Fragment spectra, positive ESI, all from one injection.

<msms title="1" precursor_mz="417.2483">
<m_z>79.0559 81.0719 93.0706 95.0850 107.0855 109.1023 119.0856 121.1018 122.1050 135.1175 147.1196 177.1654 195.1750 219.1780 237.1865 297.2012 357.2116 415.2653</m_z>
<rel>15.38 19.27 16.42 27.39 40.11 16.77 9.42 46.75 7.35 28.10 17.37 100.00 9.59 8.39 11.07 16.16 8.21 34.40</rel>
<annotation>"" "" "C7H9+" "C7H11+" "C8H11+" "C8H13+" "C9H11+" "C9H13+" "" "C10H15+" "" "C13H21+" "C13H23O+" "" "C15H25O2+" "" "" ""</annotation>
</msms>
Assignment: Ion C21H37O8+, likely [M+H]+ of C21H36O8; structure open. Another ion of the same compound would help confirm this. (p = 0.78). It comes off at 4.2 min.

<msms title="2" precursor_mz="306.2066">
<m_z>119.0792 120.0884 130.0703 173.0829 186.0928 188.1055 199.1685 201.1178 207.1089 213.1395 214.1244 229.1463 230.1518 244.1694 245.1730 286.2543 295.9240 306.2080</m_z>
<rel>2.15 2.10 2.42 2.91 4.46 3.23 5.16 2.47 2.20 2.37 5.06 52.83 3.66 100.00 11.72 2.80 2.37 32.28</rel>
<annotation>"" "" "" "" "" "" "" "" "" "" "" "C15H19NO+•" "" "C16H22NO+" "" "" "" "C18H28NO3+ (precursor)"</annotation>
</msms>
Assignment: The ion is C18H28NO3+. A better scan would help confirm this. (p = 0.93). It comes off at 4.3 min.

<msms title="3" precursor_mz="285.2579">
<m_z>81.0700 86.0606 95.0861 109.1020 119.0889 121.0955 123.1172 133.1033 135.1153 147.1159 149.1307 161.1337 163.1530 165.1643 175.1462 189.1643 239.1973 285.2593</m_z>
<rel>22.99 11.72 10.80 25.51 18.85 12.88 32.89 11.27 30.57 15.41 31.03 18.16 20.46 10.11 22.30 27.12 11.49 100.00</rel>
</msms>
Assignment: The ion is C21H33+. It comes off at 4.3 min.

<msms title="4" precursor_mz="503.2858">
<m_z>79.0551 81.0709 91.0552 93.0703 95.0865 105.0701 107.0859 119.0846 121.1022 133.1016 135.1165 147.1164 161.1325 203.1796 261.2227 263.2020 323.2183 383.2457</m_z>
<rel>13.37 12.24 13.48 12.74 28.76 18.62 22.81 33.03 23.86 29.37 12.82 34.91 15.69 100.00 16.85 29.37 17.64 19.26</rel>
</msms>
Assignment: Fragments with one fitting formula: 161.1325 C12H17+, 135.1165 C10H15+, 133.1016 C10H13+, 121.1022 C9H13+, 107.0859 C8H11+, 105.0701 C8H9+, 95.0865 C7H11+, 93.0703 C7H9+, 91.0552 C7H7+, 81.0709 C6H9+, 79.0551 C6H7+. Formula: undetermined. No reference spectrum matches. It comes off at 4.3 min.

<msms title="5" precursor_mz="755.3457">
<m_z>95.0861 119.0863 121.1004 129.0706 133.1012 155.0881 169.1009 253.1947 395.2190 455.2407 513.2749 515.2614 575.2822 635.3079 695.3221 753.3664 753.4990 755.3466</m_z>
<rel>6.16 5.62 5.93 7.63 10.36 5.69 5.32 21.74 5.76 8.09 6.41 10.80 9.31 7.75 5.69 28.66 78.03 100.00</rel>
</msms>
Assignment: Neutral losses: C6H12O6 to 575.2822. Fragments with one fitting formula: 133.1012 C10H13+, 129.0706 C10H9+, 119.0863 C9H11+, 95.0861 C7H11+. Formula: undetermined. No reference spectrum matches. It comes off at 4.3 min.

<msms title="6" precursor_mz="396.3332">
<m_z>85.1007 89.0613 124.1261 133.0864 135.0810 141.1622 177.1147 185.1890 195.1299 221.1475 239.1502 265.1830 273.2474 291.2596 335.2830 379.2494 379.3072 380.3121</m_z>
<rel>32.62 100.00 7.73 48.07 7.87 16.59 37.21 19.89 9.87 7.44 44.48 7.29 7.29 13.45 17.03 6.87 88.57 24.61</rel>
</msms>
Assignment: Neutral losses: NH3 to 379.3072. Fragments with one fitting formula: 135.0810 C9H11O+, 133.0864 C6H13O3+, 85.1007 C6H13+. Formula: undetermined. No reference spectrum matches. It comes off at 4.5 min.

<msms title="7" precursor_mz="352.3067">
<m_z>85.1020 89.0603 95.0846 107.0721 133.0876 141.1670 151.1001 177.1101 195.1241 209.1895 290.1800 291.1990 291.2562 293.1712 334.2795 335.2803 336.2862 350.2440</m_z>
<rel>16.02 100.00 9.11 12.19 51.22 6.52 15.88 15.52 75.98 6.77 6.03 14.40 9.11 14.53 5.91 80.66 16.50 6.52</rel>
<annotation>"C6H13+" "" "" "" "" "" "" "" "C8H19O5+" "" "" "" "" "" "" "C18H39O5+" "" ""</annotation>
</msms>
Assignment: Ion formula probably C18H42NO5+. Another ion of the same compound would help confirm this. (p = 0.85). It comes off at 4.5 min.

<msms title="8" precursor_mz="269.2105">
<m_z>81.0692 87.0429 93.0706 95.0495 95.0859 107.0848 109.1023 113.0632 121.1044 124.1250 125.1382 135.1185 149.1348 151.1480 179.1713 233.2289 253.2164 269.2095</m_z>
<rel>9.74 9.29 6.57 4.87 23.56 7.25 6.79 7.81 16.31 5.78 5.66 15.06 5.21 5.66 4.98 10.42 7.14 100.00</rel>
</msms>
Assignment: Fragments with one fitting formula: 151.1480 C11H19+, 109.1023 C8H13+, 95.0859 C7H11+, 95.0495 C6H7O+, 93.0706 C7H9+. Formula: undetermined. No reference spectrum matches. It comes off at 4.5 min.

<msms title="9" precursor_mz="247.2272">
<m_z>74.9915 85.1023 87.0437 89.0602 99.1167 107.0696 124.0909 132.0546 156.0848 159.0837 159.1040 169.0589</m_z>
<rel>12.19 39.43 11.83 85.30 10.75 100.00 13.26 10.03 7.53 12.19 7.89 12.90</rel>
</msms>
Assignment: Fragments with one fitting formula: 99.1167 C7H15+, 89.0602 C4H9O2+. Formula: undetermined. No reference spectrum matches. It comes off at 4.5 min.

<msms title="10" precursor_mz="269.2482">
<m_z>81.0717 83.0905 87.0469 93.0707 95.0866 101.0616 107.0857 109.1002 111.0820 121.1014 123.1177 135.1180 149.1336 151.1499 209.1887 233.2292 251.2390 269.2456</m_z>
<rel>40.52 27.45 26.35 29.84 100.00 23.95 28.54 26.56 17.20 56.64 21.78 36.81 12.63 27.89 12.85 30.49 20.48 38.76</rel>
<annotation>"" "" "" "C7H9+" "C7H11+" "" "C8H11+" "" "" "C9H13+" "C9H15+" "C10H15+" "" "" "" "" "C17H31O+" "C17H33O2+ (precursor)"</annotation>
</msms>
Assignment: The ion is C17H33O2+. A better scan would help confirm this. (p = 0.98). It comes off at 4.6 min.

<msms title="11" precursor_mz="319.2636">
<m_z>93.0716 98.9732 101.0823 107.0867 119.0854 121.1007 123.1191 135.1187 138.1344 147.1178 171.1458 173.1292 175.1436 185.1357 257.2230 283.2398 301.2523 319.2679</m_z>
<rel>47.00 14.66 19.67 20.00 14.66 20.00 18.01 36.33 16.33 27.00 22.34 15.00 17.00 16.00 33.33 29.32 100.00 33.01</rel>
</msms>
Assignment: The ion is C21H35O2+. Some main peaks are unassigned, so the spectrum may be mixed. It comes off at 4.6 min.

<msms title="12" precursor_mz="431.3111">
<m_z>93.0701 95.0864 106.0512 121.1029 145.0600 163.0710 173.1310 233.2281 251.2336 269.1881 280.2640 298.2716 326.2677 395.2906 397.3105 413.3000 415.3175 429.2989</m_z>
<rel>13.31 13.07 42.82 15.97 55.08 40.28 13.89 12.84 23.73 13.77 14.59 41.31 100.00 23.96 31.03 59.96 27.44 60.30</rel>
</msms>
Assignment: The ion is C22H43N2O6+. A better scan would help confirm this. It comes off at 4.6 min.

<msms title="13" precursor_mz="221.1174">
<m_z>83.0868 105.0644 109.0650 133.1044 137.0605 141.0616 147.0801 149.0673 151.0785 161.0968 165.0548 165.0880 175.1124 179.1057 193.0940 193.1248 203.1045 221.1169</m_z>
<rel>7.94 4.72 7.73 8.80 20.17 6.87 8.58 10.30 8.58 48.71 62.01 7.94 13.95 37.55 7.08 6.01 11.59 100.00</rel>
<annotation>"C6H11+" "" "C7H9O+" "" "C8H9O2+" "" "C10H11O+" "" "" "C11H13O+" "C9H9O3+" "" "C12H15O+" "" "" "" "" "C13H17O3+ (precursor)"</annotation>
</msms>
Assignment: Ion formula probably C13H17O3+. May be an in-source fragment. (p = 0.89). It comes off at 4.6 min.

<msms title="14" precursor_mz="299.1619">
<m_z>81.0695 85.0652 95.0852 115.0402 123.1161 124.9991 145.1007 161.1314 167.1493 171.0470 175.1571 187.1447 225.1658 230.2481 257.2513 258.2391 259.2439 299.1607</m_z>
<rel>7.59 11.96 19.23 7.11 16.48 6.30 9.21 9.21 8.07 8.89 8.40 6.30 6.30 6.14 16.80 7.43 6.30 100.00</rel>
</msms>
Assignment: Fragments with one fitting formula: 95.0852 C7H11+, 85.0652 C5H9O+, 81.0695 C6H9+. Formula: undetermined. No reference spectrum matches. It comes off at 4.6 min.

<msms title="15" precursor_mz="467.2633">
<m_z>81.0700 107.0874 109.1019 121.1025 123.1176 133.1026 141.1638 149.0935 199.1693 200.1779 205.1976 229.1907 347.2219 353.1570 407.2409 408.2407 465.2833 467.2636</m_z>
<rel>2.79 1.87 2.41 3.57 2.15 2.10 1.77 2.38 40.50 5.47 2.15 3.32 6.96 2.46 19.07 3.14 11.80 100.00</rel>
<annotation>"C6H9+" "" "C8H13+" "C9H13+" "C9H15+" "C10H13+" "C10H21+" "C8H14NaO+" "C12H23O2+" "" "" "" "" "C16H26NaO7+" "C21H36NaO6+" "" "" "C23H40NaO8+ (precursor)"</annotation>
</msms>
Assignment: Ion C23H40NaO8+, likely [M+Na]+ of C23H40O8; structure open. (p = 0.83). It comes off at 4.6 min.

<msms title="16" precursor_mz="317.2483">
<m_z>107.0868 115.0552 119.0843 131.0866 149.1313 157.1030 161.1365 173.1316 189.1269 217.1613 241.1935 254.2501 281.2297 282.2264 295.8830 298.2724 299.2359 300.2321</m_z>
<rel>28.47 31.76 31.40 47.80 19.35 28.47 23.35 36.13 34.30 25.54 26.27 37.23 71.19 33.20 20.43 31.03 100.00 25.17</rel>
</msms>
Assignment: The ion is C21H33O2+. It comes off at 4.7 min.

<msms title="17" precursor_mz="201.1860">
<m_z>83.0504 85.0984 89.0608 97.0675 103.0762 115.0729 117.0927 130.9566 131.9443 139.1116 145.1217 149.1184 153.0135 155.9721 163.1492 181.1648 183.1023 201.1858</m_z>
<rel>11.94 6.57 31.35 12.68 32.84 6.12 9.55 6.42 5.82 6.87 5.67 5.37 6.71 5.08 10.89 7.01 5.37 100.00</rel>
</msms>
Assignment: Ion formula probably C12H25O2+. It comes off at 5.1 min.

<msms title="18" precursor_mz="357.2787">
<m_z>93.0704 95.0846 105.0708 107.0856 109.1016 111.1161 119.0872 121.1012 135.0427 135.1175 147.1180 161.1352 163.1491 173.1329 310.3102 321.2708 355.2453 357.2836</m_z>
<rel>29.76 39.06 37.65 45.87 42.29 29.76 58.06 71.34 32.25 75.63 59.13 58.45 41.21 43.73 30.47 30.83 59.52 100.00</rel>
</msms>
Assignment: Fragments with one fitting formula: 173.1329 C13H17+, 163.1491 C12H19+, 147.1180 C11H15+, 135.1175 C10H15+, 121.1012 C9H13+, 109.1016 C8H13+, 107.0856 C8H11+, 105.0708 C8H9+, 93.0704 C7H9+. Formula: undetermined. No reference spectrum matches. It comes off at 5.2 min.

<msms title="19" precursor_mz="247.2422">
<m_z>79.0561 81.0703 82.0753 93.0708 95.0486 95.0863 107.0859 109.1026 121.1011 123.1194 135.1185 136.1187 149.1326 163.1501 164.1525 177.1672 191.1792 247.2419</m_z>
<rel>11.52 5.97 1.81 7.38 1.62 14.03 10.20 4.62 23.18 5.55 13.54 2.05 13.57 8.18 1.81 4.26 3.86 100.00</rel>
<annotation>"" "C6H9+" "" "C7H9+" "" "C7H11+" "C8H11+" "" "C9H13+" "" "" "" "C11H17+" "" "" "" "C14H23+" "C18H31+ (precursor)"</annotation>
</msms>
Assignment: The ion is C18H31+. A better scan would help confirm this. (p = 0.98). It comes off at 5.2 min.

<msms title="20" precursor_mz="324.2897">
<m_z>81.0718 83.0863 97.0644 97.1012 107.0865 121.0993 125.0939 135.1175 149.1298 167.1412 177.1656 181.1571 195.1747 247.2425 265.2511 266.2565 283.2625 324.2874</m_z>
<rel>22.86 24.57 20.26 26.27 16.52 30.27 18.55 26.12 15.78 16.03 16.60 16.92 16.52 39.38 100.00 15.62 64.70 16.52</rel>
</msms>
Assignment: Ion formula probably C20H38NO2+. Another ion of the same compound would help confirm this. It comes off at 5.3 min.

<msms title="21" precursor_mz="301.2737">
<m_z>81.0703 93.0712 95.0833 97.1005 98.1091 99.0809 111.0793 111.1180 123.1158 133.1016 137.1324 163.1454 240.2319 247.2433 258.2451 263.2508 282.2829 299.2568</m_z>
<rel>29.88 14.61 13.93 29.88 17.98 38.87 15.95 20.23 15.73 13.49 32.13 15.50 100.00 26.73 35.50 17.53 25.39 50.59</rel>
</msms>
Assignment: Ion formula probably C18H37O3+. It comes off at 5.3 min.

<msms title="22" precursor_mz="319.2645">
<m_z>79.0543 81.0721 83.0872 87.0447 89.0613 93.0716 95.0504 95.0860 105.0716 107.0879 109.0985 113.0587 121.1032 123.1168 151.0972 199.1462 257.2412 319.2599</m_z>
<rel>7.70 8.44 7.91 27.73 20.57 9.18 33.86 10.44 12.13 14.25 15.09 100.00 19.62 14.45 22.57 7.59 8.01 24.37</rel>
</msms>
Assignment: Ion formula probably C21H35O2+. A better scan would help confirm this. It comes off at 5.3 min.

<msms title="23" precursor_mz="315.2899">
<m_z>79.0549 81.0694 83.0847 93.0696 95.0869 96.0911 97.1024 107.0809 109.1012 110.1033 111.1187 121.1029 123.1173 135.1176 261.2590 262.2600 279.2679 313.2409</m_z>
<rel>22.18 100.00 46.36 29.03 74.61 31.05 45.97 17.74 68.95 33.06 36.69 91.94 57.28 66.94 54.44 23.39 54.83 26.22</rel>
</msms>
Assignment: The ion is C19H39O3+. A better scan would help confirm this. It comes off at 5.3 min.

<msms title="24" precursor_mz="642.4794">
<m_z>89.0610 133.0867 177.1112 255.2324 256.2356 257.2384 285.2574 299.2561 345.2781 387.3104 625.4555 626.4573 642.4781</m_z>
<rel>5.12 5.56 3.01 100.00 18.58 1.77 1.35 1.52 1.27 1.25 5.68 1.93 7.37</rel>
<annotation>"" "C6H13O3+" "" "C16H31O2+" "" "" "" "" "" "" "C32H65O11+" "" "C32H68NO11+ (precursor)"</annotation>
</msms>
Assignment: [M+NH4]+ of C32H64O11; probably CCCCCCCCCCCCCC(=O)OCCOCCOCCOCCOCCOCCOCCOCCOCCO or a near isomer. Class: Fatty Acyls. (p = 0.73). It comes off at 5.5 min.
Candidates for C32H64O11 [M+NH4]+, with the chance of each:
0.73 CCCCCCCCCCCCCC(=O)OCCOCCOCCOCCOCCOCCOCCOCCOCCO
0.27 not listed

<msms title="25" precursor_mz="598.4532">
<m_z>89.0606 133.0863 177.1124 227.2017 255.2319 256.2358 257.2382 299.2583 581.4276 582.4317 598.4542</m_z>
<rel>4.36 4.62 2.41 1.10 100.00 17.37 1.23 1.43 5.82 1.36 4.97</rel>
<annotation>"C4H9O2+" "C6H13O3+" "" "" "C16H31O2+" "" "" "" "C30H61O10+" "" "C30H64NO10+ (precursor)"</annotation>
</msms>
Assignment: [M+NH4]+ of C30H60O10; probably CCCCCCCCCCCCCC(=O)OCCOCCOCCOCCOCCOCCOCCOCCO or a near isomer. Class: Fatty Acyls. (p = 0.74). It comes off at 5.5 min.
Candidates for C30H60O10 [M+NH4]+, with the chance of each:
0.74 CCCCCCCCCCCCCC(=O)OCCOCCOCCOCCOCCOCCOCCOCCO
0.26 not listed

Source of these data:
Source: Homo sapiens
Acquired on: maXis
Method: maXis QTOF LC-MS
Study: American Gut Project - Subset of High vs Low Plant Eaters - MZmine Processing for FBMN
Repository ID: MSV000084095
